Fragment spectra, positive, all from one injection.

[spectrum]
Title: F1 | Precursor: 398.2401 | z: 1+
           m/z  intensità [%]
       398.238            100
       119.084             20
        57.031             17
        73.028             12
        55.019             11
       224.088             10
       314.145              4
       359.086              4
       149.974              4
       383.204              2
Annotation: Tentatively CC(C)(C)C(=O)Nc1cc(NC(=O)C(C)(C)C)cc(NC(=O)C(C)(C)C)c1 or a related isomer (C21H33N3O3, [M+Na]+). Likely class: Benzene and substituted derivatives. This ion alone may not settle the call. (p = 0.50). Elutes at 2.1 min.
Annotated peaks: 55.019 = C3H3O+; 73.028 = C3H5O2+; 314.145 = C15H21N3NaO3+ (C6H12 lost); 398.238 = C21H33N3NaO3+ (precursor)

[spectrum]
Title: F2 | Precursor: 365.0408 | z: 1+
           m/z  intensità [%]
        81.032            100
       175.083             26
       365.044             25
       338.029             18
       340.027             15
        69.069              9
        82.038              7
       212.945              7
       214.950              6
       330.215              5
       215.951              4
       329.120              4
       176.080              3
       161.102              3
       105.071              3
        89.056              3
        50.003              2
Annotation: Losses from the precursor: HCN to 338.029. By mass alone: 69.069 C5H9+. Formula: undetermined. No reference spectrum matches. Elutes at 2.2 min.

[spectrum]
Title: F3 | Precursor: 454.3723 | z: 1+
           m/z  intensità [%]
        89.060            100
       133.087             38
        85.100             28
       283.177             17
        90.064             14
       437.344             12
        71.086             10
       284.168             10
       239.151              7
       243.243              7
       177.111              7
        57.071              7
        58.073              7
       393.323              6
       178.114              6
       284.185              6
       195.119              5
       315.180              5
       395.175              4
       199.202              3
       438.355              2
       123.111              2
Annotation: Tentatively CCCCCCCCCCCOCCOCCOCCOCCOCCOCCO or a related isomer (C23H48O7, [M+NH4]+). Likely class: Organooxygen compounds. (p = 0.64). Elutes at 2.5 min.
Possible structures for C23H48O7 [M+NH4]+ (probability): 0.64 CCCCCCCCCCCOCCOCCOCCOCCOCCOCCO; 0.36 none of these
Annotated peaks: 57.071 = C4H9+; 71.086 = C5H11+; 85.100 = C6H13+; 89.060 = C4H9O2+; 133.087 = C6H13O3+; 177.111 = C8H17O4+; 283.177 = C12H27O7+; 284.168 = C11H26NO7+; 393.323 = C21H45O6+ (C2H7NO lost); 437.344 = C23H49O7+ (NH3 lost)

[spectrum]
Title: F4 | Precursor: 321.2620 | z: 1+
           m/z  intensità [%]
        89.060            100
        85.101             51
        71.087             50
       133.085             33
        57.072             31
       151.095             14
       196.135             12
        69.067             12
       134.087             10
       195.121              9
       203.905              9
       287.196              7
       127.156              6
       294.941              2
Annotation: Ion C17H37O5+, likely [M+H]+ of C17H36O5; structure open. Likely class: Organooxygen compounds. A better scan would help confirm this. (p = 0.92). Elutes at 2.3 min.
Possible structures for C17H36O5 [M+H]+ (probability): 0.33 2-[2-[2-(2-nonoxyethoxy)ethoxy]ethoxy]ethanol, CCCCCCCCCOCCOCCOCCOCCO; 0.03 2-[2-[2-[2-(3-methyloctoxy)ethoxy]ethoxy]ethoxy]ethanol, CCCCCC(C)CCOCCOCCOCCOCCO; 0.64 none of these
Annotated peaks: 85.101 = C6H13+; 151.095 = C6H15O4+; 195.121 = C8H19O5+

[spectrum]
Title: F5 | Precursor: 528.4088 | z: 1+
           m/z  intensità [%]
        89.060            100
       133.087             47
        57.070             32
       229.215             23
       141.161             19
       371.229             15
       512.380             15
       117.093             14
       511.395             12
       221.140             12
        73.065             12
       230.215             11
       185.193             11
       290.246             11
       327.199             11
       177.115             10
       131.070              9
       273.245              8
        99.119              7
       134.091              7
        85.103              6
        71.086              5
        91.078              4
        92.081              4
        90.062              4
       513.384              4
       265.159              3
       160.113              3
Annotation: Tentatively CCCCCCCCCCOCCOCCOCCOCCOCCOCCOCCOCCO or a related isomer (C26H54O9, [M+NH4]+). Likely class: Organooxygen compounds. (p = 0.67). Elutes at 2.3 min.
Possible structures for C26H54O9 [M+NH4]+ (probability): 0.67 CCCCCCCCCCOCCOCCOCCOCCOCCOCCOCCOCCO; 0.33 none of these
Annotated peaks: 57.070 = C4H9+; 71.086 = C5H11+; 73.065 = C4H9O+; 89.060 = C4H9O2+; 131.070 = C6H11O3+; 133.087 = C6H13O3+; 229.215 = C14H29O2+; 290.246 = C19H32NO+; 327.199 = C14H31O8+; 371.229 = C16H35O9+; 512.380 = C25H54NO9+ (CH4 lost)

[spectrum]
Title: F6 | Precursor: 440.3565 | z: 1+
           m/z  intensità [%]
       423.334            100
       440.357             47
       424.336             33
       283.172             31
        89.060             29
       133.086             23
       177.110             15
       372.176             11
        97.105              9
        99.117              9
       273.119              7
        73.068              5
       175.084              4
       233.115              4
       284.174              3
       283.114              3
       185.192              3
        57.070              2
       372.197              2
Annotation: Tentatively CCCCCCCCCCOCCOCCOCCOCCOCCOCCO or a related isomer (C22H46O7, [M+NH4]+). Likely class: Organooxygen compounds. (p = 0.59). Elutes at 2.4 min.
Possible structures for C22H46O7 [M+NH4]+ (probability): 0.59 CCCCCCCCCCOCCOCCOCCOCCOCCOCCO; 0.05 CC(C)CCCCCCCOCCOCCOCCOCCOCCOCCO; 0.03 CCCCCC(CCC)COCCOCCOCCOCCOCCOCCO; 0.33 none of these
Annotated peaks: 89.060 = C4H9O2+; 99.117 = C7H15+; 133.086 = C6H13O3+; 283.172 = C12H27O7+; 423.334 = C22H47O7+ (NH3 lost); 440.357 = C22H50NO7+ (precursor)

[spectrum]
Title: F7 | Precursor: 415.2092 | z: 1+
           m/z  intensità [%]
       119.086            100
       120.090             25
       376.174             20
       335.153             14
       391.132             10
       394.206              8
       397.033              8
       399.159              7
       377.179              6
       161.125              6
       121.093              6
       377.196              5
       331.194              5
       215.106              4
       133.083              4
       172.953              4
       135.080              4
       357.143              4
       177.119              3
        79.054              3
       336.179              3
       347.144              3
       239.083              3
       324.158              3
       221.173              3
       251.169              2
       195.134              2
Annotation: Ion C24H31O6+, likely [M+H]+ of C24H30O6; structure open. (p = 0.70). Elutes at 2.2 min.
Annotated peaks: 119.086 = C9H11+; 215.106 = C14H15O2+; 377.196 = C21H29O6+ (C3H2 lost)

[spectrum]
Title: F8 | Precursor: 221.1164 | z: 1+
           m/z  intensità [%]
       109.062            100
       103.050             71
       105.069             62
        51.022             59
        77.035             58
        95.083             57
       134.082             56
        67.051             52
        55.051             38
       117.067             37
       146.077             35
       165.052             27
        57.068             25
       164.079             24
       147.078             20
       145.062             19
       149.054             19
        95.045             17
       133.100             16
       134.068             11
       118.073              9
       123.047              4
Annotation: Ion formula C13H17O3+; adduct and structure open. A better scan would help confirm this. Much of the strong signal is not assigned to this ion. Elutes at 2.5 min.

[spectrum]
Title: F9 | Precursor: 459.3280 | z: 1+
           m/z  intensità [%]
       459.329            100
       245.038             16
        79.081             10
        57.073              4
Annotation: Ion formula C23H48NaO7+; adduct and structure open. This ion alone may not settle the call. Elutes at 2.5 min.

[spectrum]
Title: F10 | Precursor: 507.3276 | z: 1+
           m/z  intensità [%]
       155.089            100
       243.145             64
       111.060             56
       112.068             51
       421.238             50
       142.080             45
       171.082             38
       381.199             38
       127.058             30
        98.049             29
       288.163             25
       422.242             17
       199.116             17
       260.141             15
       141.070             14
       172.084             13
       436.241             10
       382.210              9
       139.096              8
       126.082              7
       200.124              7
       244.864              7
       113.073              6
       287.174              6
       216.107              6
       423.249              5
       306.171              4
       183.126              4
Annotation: Ion formula probably C27H48NaO7+. This ion alone may not settle the call. Elutes at 2.5 min.

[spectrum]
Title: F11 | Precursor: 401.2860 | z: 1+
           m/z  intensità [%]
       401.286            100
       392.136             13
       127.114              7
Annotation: Ion formula probably C20H42NaO6+. This ion alone may not settle the call. Elutes at 2.4 min.

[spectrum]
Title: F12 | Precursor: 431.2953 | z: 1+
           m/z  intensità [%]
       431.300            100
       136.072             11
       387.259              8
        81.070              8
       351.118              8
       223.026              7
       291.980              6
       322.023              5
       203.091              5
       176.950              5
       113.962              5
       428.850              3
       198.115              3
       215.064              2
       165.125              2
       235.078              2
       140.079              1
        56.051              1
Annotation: Ion formula C21H44NaO7+; adduct and structure open. This ion alone may not settle the call. Elutes at 2.2 min.

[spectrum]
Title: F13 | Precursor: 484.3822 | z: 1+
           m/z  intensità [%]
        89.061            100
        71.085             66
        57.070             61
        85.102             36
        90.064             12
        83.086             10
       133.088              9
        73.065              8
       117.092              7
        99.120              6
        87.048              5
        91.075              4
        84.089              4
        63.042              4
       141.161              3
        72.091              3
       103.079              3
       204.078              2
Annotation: Tentatively CCCCCCCCCCOCCOCCOCCOCCOCCOCCOCCO or a related isomer (C24H50O8, [M+NH4]+). Likely class: Organooxygen compounds. (p = 0.64). Elutes at 2.3 min.
Possible structures for C24H50O8 [M+NH4]+ (probability): 0.64 CCCCCCCCCCOCCOCCOCCOCCOCCOCCOCCO; 0.36 none of these
Annotated peaks: 57.070 = C4H9+; 71.085 = C5H11+; 73.065 = C4H9O+; 83.086 = C6H11+; 85.102 = C6H13+; 89.061 = C4H9O2+; 91.075 = C4H11O2+; 117.092 = C6H13O2+

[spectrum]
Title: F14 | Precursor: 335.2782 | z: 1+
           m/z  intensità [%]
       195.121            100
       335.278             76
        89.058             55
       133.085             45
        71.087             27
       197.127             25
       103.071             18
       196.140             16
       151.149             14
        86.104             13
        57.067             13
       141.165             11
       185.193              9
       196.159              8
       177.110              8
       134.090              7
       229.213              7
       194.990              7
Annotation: Ion C18H39O5+, likely [M+H]+ of C18H38O5; structure open. A better scan would help confirm this. (p = 0.85). Elutes at 2.4 min.
Possible structures for C18H38O5 [M+H]+ (probability): 0.31 2-[2-[2-(2-decoxyethoxy)ethoxy]ethoxy]ethanol, CCCCCCCCCCOCCOCCOCCOCCO; 0.04 2-[2-[2-[2-(7-methylnonoxy)ethoxy]ethoxy]ethoxy]ethanol, CCC(C)CCCCCCOCCOCCOCCOCCO; 0.04 2-[2-[2-[2-(5-ethyloctoxy)ethoxy]ethoxy]ethoxy]ethanol, CCCC(CC)CCCCOCCOCCOCCOCCO; 0.03 2-[2-[2-[2-(8-methylnonoxy)ethoxy]ethoxy]ethoxy]ethanol, CC(C)CCCCCCCOCCOCCOCCOCCO; 0.03 2-[2-[2-[2-(2-methylnonoxy)ethoxy]ethoxy]ethoxy]ethanol, CCCCCCCC(C)COCCOCCOCCOCCO; 0.55 none of these
Annotated peaks: 71.087 = C5H11+; 151.149 = C11H19+; 195.121 = C8H19O5+; 229.213 = C14H29O2+; 335.278 = C18H39O5+ (precursor)

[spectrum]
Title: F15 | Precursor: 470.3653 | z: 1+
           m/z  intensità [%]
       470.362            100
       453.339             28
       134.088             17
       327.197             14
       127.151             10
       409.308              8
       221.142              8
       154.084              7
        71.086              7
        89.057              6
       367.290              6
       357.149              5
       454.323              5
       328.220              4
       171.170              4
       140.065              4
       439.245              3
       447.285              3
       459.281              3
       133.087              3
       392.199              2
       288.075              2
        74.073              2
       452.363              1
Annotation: Losses from the precursor: NH3 to 453.339. By mass alone: 71.086 C5H11+. Formula: undetermined. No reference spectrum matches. Elutes at 2.2 min.

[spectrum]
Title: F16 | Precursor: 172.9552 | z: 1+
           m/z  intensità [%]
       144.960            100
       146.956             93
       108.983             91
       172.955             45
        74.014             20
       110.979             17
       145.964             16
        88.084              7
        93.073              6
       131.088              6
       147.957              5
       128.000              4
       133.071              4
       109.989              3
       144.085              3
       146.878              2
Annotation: Likely inorganic or metal-containing ion. (p = 0.80). Elutes at 2.2 min.

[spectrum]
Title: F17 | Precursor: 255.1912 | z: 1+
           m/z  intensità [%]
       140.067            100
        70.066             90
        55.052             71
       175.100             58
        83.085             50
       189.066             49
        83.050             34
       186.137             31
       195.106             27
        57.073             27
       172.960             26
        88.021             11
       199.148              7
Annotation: By mass alone: 70.066 C4H8N+. Possible markers: 70.066 (proline immonium). Formula: undetermined. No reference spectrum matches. Elutes at 2.3 min.

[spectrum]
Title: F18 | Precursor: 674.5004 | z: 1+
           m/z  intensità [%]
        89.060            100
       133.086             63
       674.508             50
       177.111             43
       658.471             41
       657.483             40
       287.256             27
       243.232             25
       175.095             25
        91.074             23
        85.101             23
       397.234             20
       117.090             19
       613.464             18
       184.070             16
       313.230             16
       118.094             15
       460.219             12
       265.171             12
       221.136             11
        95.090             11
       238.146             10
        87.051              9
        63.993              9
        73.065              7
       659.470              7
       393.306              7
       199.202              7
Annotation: Ion formula probably C33H72NO12+. (p = 0.58). Elutes at 2.4 min.
Annotated peaks: 73.065 = C4H9O+; 85.101 = C6H13+; 89.060 = C4H9O2+; 91.074 = C4H11O2+; 117.090 = C6H13O2+; 133.086 = C6H13O3+; 175.095 = C8H15O4+; 177.111 = C8H17O4+; 221.136 = C10H21O5+; 243.232 = C15H31O2+; 287.256 = C17H35O3+; 657.483 = C33H69O12+ (NH3 lost); 658.471 = C32H68NO12+ (CH4 lost); 674.508 = C33H72NO12+ (precursor)

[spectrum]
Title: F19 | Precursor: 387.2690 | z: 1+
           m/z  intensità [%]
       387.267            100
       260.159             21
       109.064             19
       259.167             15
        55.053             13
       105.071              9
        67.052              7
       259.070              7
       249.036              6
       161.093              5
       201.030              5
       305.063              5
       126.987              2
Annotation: Ion formula probably C19H40NaO6+. This ion alone may not settle the call. Elutes at 2.2 min.

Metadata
Sample origin: Antarctic bacteria
Instrument: Agilent QTOF
Treatment: sodium nitroprusside (SNP)
Dataset: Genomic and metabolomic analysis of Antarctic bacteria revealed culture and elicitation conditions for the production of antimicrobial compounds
Keywords: Metabolome, Antarctic, Bacteria
Accession: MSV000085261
